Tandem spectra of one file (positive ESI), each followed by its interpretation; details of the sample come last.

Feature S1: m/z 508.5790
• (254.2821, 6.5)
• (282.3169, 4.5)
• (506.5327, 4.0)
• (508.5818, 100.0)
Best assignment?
Tentative composition C35H74N+. This scan alone may not settle the call. Retention time: 11.3 min.

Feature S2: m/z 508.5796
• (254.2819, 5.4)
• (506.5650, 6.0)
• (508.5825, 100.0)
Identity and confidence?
Tentative composition C35H74N+. This scan alone may not settle the call. Retention time: 11.4 min.

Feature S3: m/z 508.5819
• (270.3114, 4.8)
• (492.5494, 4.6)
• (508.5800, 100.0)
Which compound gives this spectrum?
Tentative composition C35H74N+. This scan alone may not settle the call. Retention time: 11.4 min.

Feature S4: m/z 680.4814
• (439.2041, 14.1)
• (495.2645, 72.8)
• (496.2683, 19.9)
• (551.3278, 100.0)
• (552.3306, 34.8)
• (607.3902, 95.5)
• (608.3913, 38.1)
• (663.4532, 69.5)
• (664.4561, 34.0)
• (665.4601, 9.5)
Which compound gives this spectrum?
[M+NH4]+ of C42H63O4P, probably Tris(2,4-di-tert-butylphenyl)phosphate, CC(C)(C)c1ccc(OP(=O)(Oc2ccc(C(C)(C)C)cc2C(C)(C)C)Oc2ccc(C(C)(C)C)cc2C(C)(C)C)c(C(C)(C)C)c1. Likely class: Organic phosphoric acids and derivatives. (p = 0.80). Retention time: 11.8 min.
Chance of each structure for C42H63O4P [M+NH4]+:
- 0.80 Tris(2,4-di-tert-butylphenyl)phosphate, CC(C)(C)c1ccc(OP(=O)(Oc2ccc(C(C)(C)C)cc2C(C)(C)C)Oc2ccc(C(C)(C)C)cc2C(C)(C)C)c(C(C)(C)C)c1
- 0.20 not listed
Annotated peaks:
- 663.4532 C42H64O4P+ loss of NH3
- 607.3902 C38H56O4P+ loss of C4H11N
- 551.3278 C34H48O4P+ loss of C8H19N
- 495.2645 C30H40O4P+ loss of C12H27N

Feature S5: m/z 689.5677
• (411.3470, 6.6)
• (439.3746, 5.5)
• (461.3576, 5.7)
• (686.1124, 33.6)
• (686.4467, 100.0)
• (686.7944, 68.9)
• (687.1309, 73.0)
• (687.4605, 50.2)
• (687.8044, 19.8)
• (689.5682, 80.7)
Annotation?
Tentative composition C41H78NaO6+. Much of the strong signal is not assigned to this ion. Retention time: 11.9 min.

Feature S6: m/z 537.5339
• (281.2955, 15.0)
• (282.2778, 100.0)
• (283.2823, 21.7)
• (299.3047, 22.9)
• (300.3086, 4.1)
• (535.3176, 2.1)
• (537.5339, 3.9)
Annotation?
Tentatively N-[2-(hexadecanoylamino)ethyl]hexadecanamide, CCCCCCCCCCCCCCCC(=O)NCCNC(=O)CCCCCCCCCCCCCCC or a related isomer (C34H68N2O2, [M+H]+). Likely class: Fatty Acyls. (p = 0.68). Retention time: 12.0 min.
Chance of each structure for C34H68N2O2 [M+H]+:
- 0.68 N-[2-(hexadecanoylamino)ethyl]hexadecanamide, CCCCCCCCCCCCCCCC(=O)NCCNC(=O)CCCCCCCCCCCCCCC
- 0.32 not listed
Annotated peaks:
- 537.5339 precursor
- 299.3047 C18H39N2O+
- 282.2778 C18H36NO+

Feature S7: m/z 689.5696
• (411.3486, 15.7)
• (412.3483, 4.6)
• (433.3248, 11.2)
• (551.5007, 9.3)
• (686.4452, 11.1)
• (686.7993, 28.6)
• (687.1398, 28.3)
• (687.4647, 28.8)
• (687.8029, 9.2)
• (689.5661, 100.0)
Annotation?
Tentative composition C41H78NaO6+. Retention time: 12.1 min.

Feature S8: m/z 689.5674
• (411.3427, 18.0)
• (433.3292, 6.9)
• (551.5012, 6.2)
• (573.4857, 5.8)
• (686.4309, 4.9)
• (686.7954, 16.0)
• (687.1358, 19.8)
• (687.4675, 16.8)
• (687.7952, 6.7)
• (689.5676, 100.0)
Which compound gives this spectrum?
Tentative composition C41H78NaO6+. Retention time: 12.1 min.

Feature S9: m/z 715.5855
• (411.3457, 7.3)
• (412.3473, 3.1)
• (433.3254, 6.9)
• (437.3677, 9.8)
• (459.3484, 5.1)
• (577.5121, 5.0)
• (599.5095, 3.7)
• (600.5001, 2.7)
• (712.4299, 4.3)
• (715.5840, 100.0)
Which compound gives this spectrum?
Tentative composition C43H80NaO6+. (p = 0.61). Retention time: 12.3 min.
Annotated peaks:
- 715.5840 precursor
- 577.5121 C35H70NaO4+ loss of C8H10O2
- 433.3254 C25H46NaO4+
- 411.3457 C25H47O4+

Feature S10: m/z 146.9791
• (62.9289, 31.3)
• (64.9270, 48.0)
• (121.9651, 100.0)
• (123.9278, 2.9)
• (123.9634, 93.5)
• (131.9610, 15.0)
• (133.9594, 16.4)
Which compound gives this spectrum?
Reads as inorganic or metal-containing ion. (p = 0.80). Retention time: 13.1 min.

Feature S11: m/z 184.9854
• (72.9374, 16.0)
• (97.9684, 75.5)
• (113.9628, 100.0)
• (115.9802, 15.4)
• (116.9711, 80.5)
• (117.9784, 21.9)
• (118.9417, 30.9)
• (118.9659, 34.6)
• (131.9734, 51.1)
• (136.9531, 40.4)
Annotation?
Reads as inorganic or metal-containing ion. (p = 0.80). Retention time: 13.4 min.

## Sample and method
Source given for the study: food metagenome
MS platform: maXis
Preparation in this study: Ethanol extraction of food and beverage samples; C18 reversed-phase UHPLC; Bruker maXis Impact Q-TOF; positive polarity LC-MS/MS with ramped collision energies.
Extract: ethanol
Material: food and beverage
Method: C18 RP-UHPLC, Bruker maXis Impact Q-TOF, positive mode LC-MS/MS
Title: Global Foodomics dataset 3500
